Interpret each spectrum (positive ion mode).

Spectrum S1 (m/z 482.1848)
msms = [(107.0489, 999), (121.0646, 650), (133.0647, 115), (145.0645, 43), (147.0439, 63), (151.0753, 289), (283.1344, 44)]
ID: Small ions: 151.0753 C9H11O2+, 121.0646 C8H9O+, 107.0489 C7H7O+. Candidate ion formulas, none certain: C26H29ClN3O4+ 0.22. Observed at 3.8 min.

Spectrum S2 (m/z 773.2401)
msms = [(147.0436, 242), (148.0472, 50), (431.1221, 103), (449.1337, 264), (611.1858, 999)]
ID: Precursor loses C6H10O5 to 611.1858, C12H20O10 to 449.1337. Observed at 3.8 min.

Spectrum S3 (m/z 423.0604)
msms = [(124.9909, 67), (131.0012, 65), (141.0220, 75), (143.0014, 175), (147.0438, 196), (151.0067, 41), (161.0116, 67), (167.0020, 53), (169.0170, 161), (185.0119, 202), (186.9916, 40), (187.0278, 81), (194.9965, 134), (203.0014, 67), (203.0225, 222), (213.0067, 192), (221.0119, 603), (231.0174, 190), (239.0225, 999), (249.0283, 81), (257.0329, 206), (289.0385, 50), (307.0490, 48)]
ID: Candidate ion formulas, none certain: C16H15N4O8S+ 0.36. Observed at 3.8 min.

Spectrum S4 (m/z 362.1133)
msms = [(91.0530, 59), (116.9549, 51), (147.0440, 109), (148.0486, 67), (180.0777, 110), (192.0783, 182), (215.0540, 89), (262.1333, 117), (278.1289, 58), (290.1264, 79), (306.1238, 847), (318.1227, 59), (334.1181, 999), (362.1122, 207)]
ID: Precursor loses CO to 334.1181. Candidate ion formulas, none certain: C20H16N3O4+ 0.50; C16H22NNaO5P+ 0.43. Observed at 3.8 min.

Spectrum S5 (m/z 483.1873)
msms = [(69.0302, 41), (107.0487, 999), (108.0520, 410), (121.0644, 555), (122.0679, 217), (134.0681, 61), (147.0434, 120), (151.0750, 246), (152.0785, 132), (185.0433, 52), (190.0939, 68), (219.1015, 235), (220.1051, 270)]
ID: Small ions: 121.0644 C8H9O+, 107.0487 C7H7O+. Observed at 3.9 min.

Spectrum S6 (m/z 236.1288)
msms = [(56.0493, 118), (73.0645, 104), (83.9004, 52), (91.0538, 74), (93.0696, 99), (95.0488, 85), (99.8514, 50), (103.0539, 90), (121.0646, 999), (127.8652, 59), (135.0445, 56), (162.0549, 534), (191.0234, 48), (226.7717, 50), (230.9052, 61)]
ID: C13H18NO3+; most likely C13H17NO3 as [M+H]+. No structure assigned. Estimated probability 0.80. Observed at 4.0 min.
Annotated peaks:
  56.0493: C3H6N+
  73.0645: C4H9O+
  91.0538: C7H7+
  93.0696: C7H9+
  95.0488: C6H7O+
  103.0539: C8H7+
  121.0646: C8H9O+
  135.0445: C8H7O2+
  162.0549: C9H8NO2+ loss of C4H10O

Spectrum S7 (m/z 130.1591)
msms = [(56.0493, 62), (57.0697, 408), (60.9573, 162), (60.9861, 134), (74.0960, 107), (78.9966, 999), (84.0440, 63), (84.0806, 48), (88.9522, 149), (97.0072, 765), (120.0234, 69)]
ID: Ion formula probably C8H20N+. Some main peaks are unassigned, so the spectrum may be mixed. Observed at 4.1 min.

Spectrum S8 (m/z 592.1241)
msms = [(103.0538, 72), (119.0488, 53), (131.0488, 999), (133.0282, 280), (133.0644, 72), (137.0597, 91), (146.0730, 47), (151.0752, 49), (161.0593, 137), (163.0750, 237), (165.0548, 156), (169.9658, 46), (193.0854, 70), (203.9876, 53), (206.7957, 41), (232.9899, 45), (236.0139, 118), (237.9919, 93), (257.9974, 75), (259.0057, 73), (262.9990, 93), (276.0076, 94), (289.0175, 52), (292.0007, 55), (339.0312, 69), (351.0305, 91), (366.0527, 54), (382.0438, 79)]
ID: Small ions: 137.0597 C8H9O2+, 103.0538 C8H7+. Observed at 4.2 min.

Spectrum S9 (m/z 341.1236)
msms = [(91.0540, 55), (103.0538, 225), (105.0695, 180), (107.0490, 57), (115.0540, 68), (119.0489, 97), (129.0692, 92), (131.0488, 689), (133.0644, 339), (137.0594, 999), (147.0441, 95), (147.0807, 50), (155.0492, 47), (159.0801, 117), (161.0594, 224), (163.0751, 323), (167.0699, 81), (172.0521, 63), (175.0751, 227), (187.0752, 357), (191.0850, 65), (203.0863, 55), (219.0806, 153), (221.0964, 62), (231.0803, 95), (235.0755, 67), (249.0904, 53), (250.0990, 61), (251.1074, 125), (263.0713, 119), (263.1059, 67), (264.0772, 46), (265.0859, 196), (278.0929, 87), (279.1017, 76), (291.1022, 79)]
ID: Ion formula probably C16H21O8+. Estimated probability 0.74. Observed at 4.2 min.
Annotated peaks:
  91.0540: C7H7+
  103.0538: C8H7+
  105.0695: C8H9+
  107.0490: C7H7O+
  115.0540: C9H7+
  119.0489: C8H7O+
  129.0692: C10H9+
  131.0488: C9H7O+
  133.0644: C9H9O+
  137.0594: C8H9O2+
  147.0441: C9H7O2+
  147.0807: C10H11O+
  155.0492: C11H7O+
  159.0801: C11H11O+
  161.0594: C10H9O2+
  163.0751: C10H11O2+
  167.0699: C9H11O3+
  175.0751: C11H11O2+
  187.0752: C12H11O2+
  191.0850: C15H11+

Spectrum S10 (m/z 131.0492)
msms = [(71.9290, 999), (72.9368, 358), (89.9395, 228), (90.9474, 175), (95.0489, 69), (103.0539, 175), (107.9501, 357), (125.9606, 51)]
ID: Ion formula C9H7O+; adduct and structure open. Some main peaks are unassigned, so the spectrum may be mixed. Observed at 4.3 min.

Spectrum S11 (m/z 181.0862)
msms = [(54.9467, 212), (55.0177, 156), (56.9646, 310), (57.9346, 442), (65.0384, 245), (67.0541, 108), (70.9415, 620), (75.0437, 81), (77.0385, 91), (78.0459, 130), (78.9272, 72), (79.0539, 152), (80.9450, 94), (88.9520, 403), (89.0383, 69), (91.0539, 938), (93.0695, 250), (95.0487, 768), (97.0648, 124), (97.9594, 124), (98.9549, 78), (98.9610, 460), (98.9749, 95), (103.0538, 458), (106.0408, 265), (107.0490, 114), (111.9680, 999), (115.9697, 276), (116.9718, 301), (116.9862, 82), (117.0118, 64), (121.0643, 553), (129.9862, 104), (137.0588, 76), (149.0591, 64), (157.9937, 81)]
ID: Ion formula C10H13O3+; adduct and structure open. Estimated probability 1.00. Observed at 4.4 min.
Annotated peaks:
  55.0177: C3H3O+
  65.0384: C5H5+
  67.0541: C5H7+
  75.0437: C3H7O2+
  77.0385: C6H5+
  78.0459: C6H6+•
  79.0539: C6H7+
  89.0383: C7H5+ loss of C3H8O3
  91.0539: C7H7+ loss of C3H6O3
  93.0695: C7H9+ loss of C3H4O3
  95.0487: C6H7O+ loss of C4H6O2
  97.0648: C6H9O+ loss of C4H4O2
  103.0538: C8H7+ loss of C2H6O3
  106.0408: C7H6O+•
  107.0490: C7H7O+ loss of C3H6O2
  121.0643: C8H9O+ loss of C2H4O2
  137.0588: C8H9O2+ loss of C2H4O
  149.0591: C9H9O2+ loss of CH4O

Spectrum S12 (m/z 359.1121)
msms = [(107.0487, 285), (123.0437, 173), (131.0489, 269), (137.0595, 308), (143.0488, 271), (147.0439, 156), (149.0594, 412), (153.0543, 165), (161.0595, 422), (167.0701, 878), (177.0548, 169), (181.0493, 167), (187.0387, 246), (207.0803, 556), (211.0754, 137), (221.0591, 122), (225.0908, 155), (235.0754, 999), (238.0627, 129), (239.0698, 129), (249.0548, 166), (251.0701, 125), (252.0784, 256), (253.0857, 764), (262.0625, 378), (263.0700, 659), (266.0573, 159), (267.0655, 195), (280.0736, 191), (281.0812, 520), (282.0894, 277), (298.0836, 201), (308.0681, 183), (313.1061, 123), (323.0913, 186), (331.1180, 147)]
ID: C19H19O7+; most likely C19H18O7 as [M+H]+. No structure assigned. Estimated probability 0.75. Observed at 4.5 min.
Ranked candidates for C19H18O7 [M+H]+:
  COc1cc(C=C2CC(c3ccc(O)c(O)c3)OC2=O)cc(OC)c1O 0.40
  not listed 0.60
Annotated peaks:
  107.0487: C7H7O+
  123.0437: C7H7O2+
  131.0489: C9H7O+
  137.0595: C8H9O2+
  143.0488: C10H7O+
  147.0439: C9H7O2+
  149.0594: C9H9O2+
  153.0543: C8H9O3+
  161.0595: C10H9O2+
  167.0701: C9H11O3+
  177.0548: C10H9O3+
  181.0493: C9H9O4+
  187.0387: C11H7O3+
  207.0803: C15H11O+
  211.0754: C14H11O2+
  221.0591: C15H9O2+
  225.0908: C15H13O2+
  235.0754: C16H11O2+
  238.0627: C15H10O3+•
  239.0698: C15H11O3+
  249.0548: C16H9O3+
  251.0701: C16H11O3+
  253.0857: C16H13O3+
  262.0625: C17H10O3+•
  263.0700: C17H11O3+ loss of C2H8O4
  266.0573: C16H10O4+•
  267.0655: C16H11O4+ loss of C3H8O3
  298.0836: C17H14O5+•
  308.0681: C18H12O5+•
  313.1061: C18H17O5+ loss of CH2O2
  323.0913: C19H15O5+ loss of 2 H2O
  331.1180: C18H19O6+ loss of CO

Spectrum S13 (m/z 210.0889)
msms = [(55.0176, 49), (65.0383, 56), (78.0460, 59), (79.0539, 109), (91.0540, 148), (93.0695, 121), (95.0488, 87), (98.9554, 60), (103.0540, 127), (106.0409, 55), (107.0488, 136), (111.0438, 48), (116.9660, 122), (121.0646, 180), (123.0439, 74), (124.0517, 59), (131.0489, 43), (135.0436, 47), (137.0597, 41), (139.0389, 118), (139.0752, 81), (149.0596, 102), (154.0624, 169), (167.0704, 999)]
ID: Candidate ion formulas, none certain: C7H17NO4P+ 0.52. Assuming C7H17NO4P+: fragment formulas: 154.0624 C4H13NO3P+, 107.0488 C7H7O+, 95.0488 C6H7O+, 93.0695 C7H9+, 91.0540 C7H7+, 79.0539 C6H7+, 65.0383 C5H5+, 55.0176 C3H3O+. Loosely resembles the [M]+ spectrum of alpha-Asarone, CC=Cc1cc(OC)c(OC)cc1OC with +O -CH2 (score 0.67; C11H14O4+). Observed at 4.5 min.

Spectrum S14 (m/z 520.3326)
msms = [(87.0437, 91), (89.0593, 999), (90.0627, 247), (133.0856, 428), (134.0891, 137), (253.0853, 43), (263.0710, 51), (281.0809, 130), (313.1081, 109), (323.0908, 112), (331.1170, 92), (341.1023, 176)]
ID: [M+NH4]+ of C22H46O12; best candidate, uncertain: undecaethylene glycol, OCCOCCOCCOCCOCCOCCOCCOCCOCCOCCOCCO. Class: Organooxygen compounds. Estimated probability 0.60. Observed at 4.5 min.
Ranked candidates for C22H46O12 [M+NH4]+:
  undecaethylene glycol, OCCOCCOCCOCCOCCOCCOCCOCCOCCOCCOCCO 0.60
  not listed 0.40
Annotated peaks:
  87.0437: C4H7O2+
  89.0593: C4H9O2+
  133.0856: C6H13O3+

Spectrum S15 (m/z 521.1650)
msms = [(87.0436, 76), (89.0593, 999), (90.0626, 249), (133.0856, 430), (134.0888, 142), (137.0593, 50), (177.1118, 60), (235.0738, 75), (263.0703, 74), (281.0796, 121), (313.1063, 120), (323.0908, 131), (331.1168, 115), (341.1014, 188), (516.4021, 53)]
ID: Precursor loses C6H12O6 to 341.1014. Candidate ion formulas, none certain: C25H29O12+ 0.84. Assuming C25H29O12+: fragment formulas: 341.1014 C19H17O6+, 331.1168 C18H19O6+, 323.0908 C19H15O5+, 313.1063 C18H17O5+, 281.0796 C17H13O4+, 263.0703 C17H11O3+, 235.0738 C16H11O2+, 177.1118 C8H17O4+, 137.0593 C8H9O2+, 133.0856 C6H13O3+, 89.0593 C4H9O2+, 87.0436 C4H7O2+. Observed at 4.5 min.

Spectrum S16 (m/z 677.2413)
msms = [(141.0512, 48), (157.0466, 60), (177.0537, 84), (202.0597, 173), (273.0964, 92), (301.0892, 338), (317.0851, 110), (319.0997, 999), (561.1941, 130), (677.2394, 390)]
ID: C31H42NaO15+; most likely C31H42O15 as [M+Na]+. No structure assigned. Estimated probability 0.70. Observed at 4.7 min.
Annotated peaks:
  141.0512: C5H10NaO3+
  157.0466: C5H10NaO4+
  177.0537: C10H9O3+
  202.0597: C10H11NaO3+•
  273.0964: C12H17O7+
  301.0892: C11H18NaO8+
  317.0851: C13H17O9+
  319.0997: C11H20NaO9+
  677.2394: C31H42NaO15+ precursor

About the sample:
Organism or sample type: Piper nigrum
Method: Orbitrap ID-X, LC-MS/MS
Data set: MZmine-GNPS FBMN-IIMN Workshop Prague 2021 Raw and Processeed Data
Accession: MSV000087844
